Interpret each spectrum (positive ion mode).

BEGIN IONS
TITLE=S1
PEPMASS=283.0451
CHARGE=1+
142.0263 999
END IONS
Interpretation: Likely Ethanolamine phosphate, NCCOP(=O)(O)O (C2H8NO4P, [2M+H]+). This ion alone may not settle the call. (p = 0.80). It comes off at 10.1 min. CE 40.
Peak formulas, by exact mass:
  142.0263 = C2H9NO4P+

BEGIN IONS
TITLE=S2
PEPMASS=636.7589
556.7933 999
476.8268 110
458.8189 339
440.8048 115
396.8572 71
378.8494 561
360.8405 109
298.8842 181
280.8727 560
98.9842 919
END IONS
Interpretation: Reads as inorganic or metal-containing ion. (p = 0.65). It comes off at 10.1 min. CE 40.

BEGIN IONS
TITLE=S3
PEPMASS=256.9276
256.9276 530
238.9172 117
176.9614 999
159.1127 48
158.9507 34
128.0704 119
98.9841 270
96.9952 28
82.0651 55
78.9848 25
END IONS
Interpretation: Reads as inorganic or metal-containing ion. (p = 0.80). It comes off at 10.1 min. CE 40.

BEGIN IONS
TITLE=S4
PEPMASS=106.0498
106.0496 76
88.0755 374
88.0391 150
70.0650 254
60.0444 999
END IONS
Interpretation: Likely SERINE, NC(CO)C(=O)O (C3H7NO3, [M+H]+). Class: Carboxylic acids and derivatives. (p = 0.85). It comes off at 10.2 min. CE 40.
Peak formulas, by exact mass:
  60.0444 = C2H6NO+ (loss of CH2O2)
  88.0391 = C3H6NO2+ (loss of H2O)
  106.0496 = precursor
Structure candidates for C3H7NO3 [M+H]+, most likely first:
  SERINE, NC(CO)C(=O)O, p=0.85
  other, p=0.15

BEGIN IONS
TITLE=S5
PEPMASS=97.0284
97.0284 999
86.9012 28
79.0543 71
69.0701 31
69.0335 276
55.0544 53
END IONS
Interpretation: C5H5O2+; most likely C5H4O2 as [M+H]+. No structure assigned. (p = 0.70). It comes off at 10.0 min. CE 40.
Peak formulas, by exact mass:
  69.0335 = C4H5O+ (loss of CO)
  97.0284 = precursor
Structure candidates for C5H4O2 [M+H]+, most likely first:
  Furfural, O=Cc1ccco1, p=0.17
  3-Furaldehyde, O=Cc1ccoc1, p=0.08
  2-Pyrone, O=c1cccco1, p=0.04
  4-Pyrone, O=c1ccocc1, p=0.03
  other, p=0.68

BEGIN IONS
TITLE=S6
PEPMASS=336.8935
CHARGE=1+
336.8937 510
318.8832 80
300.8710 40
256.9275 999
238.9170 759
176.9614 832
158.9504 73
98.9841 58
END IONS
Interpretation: Reads as inorganic or metal-containing ion. (p = 0.80). It comes off at 10.2 min. CE 40.

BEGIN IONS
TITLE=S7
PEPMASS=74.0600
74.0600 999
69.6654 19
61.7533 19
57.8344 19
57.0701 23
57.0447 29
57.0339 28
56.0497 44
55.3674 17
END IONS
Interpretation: C3H8NO+; most likely C3H7NO as [M+H]+. No structure assigned. The spectrum may be mixed. It comes off at 10.1 min. CE 40.

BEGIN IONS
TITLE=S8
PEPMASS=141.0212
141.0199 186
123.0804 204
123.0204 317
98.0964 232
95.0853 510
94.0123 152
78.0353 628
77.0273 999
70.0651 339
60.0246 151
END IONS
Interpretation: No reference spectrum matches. No confident formula. It comes off at 10.1 min. CE 40.

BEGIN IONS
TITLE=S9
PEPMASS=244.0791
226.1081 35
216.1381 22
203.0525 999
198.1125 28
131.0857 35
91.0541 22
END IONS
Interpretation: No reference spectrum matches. Ranked ion formulas (unconfirmed): C14H14NOS+ (60% of fragment height). The first would be C14H13NOS as [M+H]+. It comes off at 10.1 min. CE 40.

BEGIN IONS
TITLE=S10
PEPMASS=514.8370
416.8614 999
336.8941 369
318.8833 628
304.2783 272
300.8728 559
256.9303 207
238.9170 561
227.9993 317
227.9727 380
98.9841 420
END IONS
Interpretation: Reads as inorganic or metal-containing ion. (p = 0.80). It comes off at 10.1 min. CE 40.

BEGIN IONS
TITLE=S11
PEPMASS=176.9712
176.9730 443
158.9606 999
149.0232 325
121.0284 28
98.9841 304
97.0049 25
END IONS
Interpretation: Tentatively Medronic acid, O=P(O)(O)CP(=O)(O)O or a related isomer (CH6O6P2, [M+H]+). Class: Organic phosphonic acids and derivatives. (p = 0.52). It comes off at 10.1 min. CE 40.
Peak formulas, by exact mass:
  158.9606 = CH5O5P2+ (loss of H2O)
  176.9730 = precursor
Structure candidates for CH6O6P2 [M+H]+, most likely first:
  Medronic acid, O=P(O)(O)CP(=O)(O)O, p=0.48
  other, p=0.52

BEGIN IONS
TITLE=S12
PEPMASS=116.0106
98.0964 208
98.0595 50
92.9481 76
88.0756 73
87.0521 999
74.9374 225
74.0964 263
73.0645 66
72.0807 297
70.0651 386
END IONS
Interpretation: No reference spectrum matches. No confident formula. The spectrum may be mixed. It comes off at 10.0 min. CE 40.

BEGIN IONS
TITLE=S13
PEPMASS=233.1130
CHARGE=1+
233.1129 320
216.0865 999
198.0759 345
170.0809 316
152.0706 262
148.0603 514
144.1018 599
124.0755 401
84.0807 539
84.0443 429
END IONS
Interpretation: [M+H]+ of C9H16N2O5; best candidate, uncertain: 2-(4-aminobutanoylamino)pentanedioic acid, NCCCC(=O)NC(CCC(=O)O)C(=O)O. (p = 0.61). It comes off at 10.1 min. CE 40.
Peak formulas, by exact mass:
  84.0443 = C4H6NO+
  84.0807 = C5H10N+
  124.0755 = C7H10NO+
  144.1018 = C7H14NO2+ (loss of C2H3NO3)
  148.0603 = C5H10NO4+ (loss of C4H7NO)
  152.0706 = C8H10NO2+ (loss of CH7NO3)
  170.0809 = C8H12NO3+ (loss of CH5NO2)
  198.0759 = C9H12NO4+ (loss of H2O + NH3)
  216.0865 = C9H14NO5+ (loss of NH3)
  233.1129 = precursor
Structure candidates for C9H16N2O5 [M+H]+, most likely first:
  2-(4-aminobutanoylamino)pentanedioic acid, NCCCC(=O)NC(CCC(=O)O)C(=O)O, p=0.61
  gamma-Glutamyl-GABA, NC(CCC(=O)NCCCC(=O)O)C(=O)O, p=0.04
  other, p=0.35

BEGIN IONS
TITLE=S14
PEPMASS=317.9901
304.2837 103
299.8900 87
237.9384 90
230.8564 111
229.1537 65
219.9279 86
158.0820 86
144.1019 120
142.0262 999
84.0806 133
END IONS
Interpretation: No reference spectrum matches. No confident formula. By mass alone: 84.0806 C5H10N+. It comes off at 10.1 min. CE 40.

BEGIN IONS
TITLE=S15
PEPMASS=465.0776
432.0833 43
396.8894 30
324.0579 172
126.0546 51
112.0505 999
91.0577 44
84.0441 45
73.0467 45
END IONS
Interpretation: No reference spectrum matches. No confident formula. Mass differences fit C2H8NO4P to 324.0579. By mass alone: 126.0546 C6H8NO2+, 112.0505 C4H6N3O+. It comes off at 10.0 min. CE 40.

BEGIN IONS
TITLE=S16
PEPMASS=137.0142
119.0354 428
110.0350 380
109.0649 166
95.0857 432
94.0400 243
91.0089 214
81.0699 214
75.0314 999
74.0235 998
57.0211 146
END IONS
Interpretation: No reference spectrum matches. No confident formula. By mass alone: 74.0235 C2H4NO2+. The spectrum may be mixed. It comes off at 10.0 min. CE 40.

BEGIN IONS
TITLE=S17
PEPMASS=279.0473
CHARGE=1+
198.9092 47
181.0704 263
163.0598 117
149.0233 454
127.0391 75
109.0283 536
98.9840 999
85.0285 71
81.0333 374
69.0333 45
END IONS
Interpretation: C6H16O10P+; most likely C6H15O10P as [M+H]+. No structure assigned. (p = 0.83). It comes off at 10.2 min. CE 40.
Peak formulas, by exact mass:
  69.0333 = C4H5O+
  81.0333 = C5H5O+
  85.0285 = C4H5O2+
  98.9840 = H4O4P+
  109.0283 = C6H5O2+
  127.0391 = C6H7O3+
  181.0704 = C6H13O6+ (loss of H3PO4)
Structure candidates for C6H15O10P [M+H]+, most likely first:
  O=P(O)(O)OC(O)C(O)C(O)C(O)C(O)CO, p=0.15
  O=P(O)(O)OCC(O)C(O)C(O)C(O)C(O)O (in silico), p=0.11
  other, p=0.74

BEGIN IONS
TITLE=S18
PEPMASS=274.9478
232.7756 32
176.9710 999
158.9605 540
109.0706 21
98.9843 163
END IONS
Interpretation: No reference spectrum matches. Ranked ion formulas (unconfirmed): C6H6NaO7P2+ (82% of fragment height). Mass differences fit H3PO4 to 176.9710. It comes off at 10.0 min. CE 40.

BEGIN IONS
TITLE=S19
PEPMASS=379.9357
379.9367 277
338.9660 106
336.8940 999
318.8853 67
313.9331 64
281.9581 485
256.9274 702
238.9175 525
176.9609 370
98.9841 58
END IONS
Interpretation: Reads as inorganic or metal-containing ion. (p = 0.80). It comes off at 10.0 min. CE 40.

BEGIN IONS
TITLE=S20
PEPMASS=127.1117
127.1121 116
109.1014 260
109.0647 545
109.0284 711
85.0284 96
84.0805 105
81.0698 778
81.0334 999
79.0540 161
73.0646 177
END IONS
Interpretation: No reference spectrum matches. No confident formula. Mass differences fit C2H6O to 81.0698. By mass alone: 109.1014 C8H13+, 84.0805 C5H10N+, 81.0698 C6H9+, 73.0646 C4H9O+. The spectrum may be mixed. It comes off at 10.0 min. CE 40.

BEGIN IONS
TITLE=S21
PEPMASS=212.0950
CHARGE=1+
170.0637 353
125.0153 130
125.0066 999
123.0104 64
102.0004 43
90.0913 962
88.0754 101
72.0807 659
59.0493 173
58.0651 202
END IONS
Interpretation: C7H18NO4S+; most likely C7H17NO4S as [M+H]+. No structure assigned. Class: Organic sulfonic acids and derivatives. (p = 0.74). It comes off at 10.1 min. CE 40.
Peak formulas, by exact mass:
  58.0651 = C3H8N+
  59.0493 = C3H7O+
  72.0807 = C4H10N+
  88.0754 = C4H10NO+
  90.0913 = C4H12NO+
  102.0004 = C3H4NOS+
  123.0104 = C3H7O3S+ (loss of C4H11NO)
Structure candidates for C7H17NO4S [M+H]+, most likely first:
  C[N+](C)(CCO)CCCS(=O)(=O)[O-], p=0.34
  CCN(CCO)CCCS(=O)(=O)O (in silico), p=0.04
  other, p=0.62

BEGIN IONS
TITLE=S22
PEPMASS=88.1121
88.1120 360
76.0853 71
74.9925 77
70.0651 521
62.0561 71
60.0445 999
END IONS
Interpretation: The ion is C5H14N+. The spectrum may be mixed. It comes off at 10.0 min. CE 40.

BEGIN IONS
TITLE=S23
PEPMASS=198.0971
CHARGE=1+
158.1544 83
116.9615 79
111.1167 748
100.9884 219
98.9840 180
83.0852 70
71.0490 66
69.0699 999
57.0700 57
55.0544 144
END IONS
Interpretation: Best ion formula, uncertain: C6H16NO6+. It comes off at 10.0 min. CE 40.

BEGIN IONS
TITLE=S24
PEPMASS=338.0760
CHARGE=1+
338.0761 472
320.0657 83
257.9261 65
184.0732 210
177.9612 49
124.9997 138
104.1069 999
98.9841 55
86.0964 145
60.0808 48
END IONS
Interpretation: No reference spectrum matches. Ranked ion formulas (unconfirmed): C8H22NO9P2+ (78% of fragment height); C13H18NNaO6P+ (73% of fragment height). The first would be C8H21NO9P2 as [M+H]+. If C8H22NO9P2+: assigned ions: 320.0657 C8H20NO8P2+, 184.0732 C5H15NO4P+, 124.9997 C2H6O4P+, 104.1069 C5H14NO+, 98.9841 H4O4P+, 86.0964 C5H12N+, 60.0808 C3H10N+. It comes off at 10.0 min. CE 40.

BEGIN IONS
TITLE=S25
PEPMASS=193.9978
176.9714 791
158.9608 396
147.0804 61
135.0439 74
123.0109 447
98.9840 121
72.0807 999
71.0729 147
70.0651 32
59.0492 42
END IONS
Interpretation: CH10NO6P2+; most likely CH6O6P2 as [M+NH4]+. No structure assigned. The spectrum may be mixed. It comes off at 10.1 min. CE 40.

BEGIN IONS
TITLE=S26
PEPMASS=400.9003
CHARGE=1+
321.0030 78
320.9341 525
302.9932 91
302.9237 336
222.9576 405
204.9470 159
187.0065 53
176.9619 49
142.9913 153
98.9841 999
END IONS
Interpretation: Reads as inorganic or metal-containing ion. (p = 0.80). It comes off at 10.0 min. CE 40.

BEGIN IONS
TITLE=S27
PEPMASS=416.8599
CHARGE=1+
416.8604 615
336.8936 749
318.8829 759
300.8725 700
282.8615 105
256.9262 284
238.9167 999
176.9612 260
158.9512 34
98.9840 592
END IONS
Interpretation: Reads as inorganic or metal-containing ion. (p = 0.80). It comes off at 10.2 min. CE 40.

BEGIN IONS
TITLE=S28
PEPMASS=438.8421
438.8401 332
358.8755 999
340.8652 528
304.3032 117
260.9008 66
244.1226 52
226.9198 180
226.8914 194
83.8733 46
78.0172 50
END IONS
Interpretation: Reads as inorganic or metal-containing ion. (p = 0.80). It comes off at 10.1 min. CE 40.

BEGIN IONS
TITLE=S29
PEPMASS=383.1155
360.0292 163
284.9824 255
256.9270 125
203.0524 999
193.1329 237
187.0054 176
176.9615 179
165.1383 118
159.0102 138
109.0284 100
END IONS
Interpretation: The ion is C12H24NaO12+. This ion alone may not settle the call. It comes off at 10.1 min. CE 40.

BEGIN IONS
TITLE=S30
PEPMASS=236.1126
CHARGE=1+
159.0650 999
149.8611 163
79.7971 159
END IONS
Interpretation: The ion is C9H18NO6+. This scan alone may not settle the call. (p = 0.97). It comes off at 10.1 min. CE 40.
Peak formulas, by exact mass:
  159.0650 = C7H11O4+ (loss of C2H7NO2)
Structure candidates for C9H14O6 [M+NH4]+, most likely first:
  triacetin, CC(=O)OCC(COC(C)=O)OC(C)=O, p=0.43
  other, p=0.57

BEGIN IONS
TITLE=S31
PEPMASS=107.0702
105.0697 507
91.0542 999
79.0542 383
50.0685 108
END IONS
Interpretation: Best ion formula, uncertain: C4H11O3+. Much of the strong signal is not assigned to this ion. It comes off at 10.0 min. CE 40.

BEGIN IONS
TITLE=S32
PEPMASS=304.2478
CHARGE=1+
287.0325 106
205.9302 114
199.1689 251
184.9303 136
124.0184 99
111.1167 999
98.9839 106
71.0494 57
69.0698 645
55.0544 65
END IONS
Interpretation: [M+NH4]+ of C16H30O4; probably 2,2,4-Trimethyl-1,3-pentadienol diisobutyrate, CC(C)C(=O)OCC(C)(C)C(OC(=O)C(C)C)C(C)C or a near isomer. (p = 0.87). It comes off at 10.1 min. CE 40.
Peak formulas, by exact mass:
  55.0544 = C4H7+
  69.0698 = C5H9+
  71.0494 = C4H7O+
  111.1167 = C8H15+
  199.1689 = C12H23O2+
Structure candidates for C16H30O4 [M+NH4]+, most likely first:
  2,2,4-Trimethyl-1,3-pentadienol diisobutyrate, CC(C)C(=O)OCC(C)(C)C(OC(=O)C(C)C)C(C)C, p=0.44
  other, p=0.56

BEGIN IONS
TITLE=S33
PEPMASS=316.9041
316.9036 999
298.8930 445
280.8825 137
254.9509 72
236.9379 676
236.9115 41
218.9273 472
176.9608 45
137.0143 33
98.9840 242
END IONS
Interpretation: Reads as inorganic or metal-containing ion. (p = 0.80). It comes off at 10.1 min. CE 40.

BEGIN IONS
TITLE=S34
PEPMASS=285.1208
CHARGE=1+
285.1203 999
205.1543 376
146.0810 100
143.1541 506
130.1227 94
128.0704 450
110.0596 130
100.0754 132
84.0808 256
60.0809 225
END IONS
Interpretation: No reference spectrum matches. Ranked ion formulas (unconfirmed): C9H22N2O6P+ (88% of fragment height). Mass differences fit HPO3 to 205.1543. By mass alone: 146.0810 C6H12NO3+, 143.1541 C8H19N2+, 130.1227 C7H16NO+, 128.0704 C6H10NO2+, 110.0596 C6H8NO+, 100.0754 C5H10NO+, 84.0808 C5H10N+, 60.0809 C3H10N+. It comes off at 10.1 min. CE 40.

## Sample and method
MS platform: Thermo Q Exactive HF-X Orbitrap
Run type: pooled QC
Method: data-dependent MS/MS, positive mode
Sample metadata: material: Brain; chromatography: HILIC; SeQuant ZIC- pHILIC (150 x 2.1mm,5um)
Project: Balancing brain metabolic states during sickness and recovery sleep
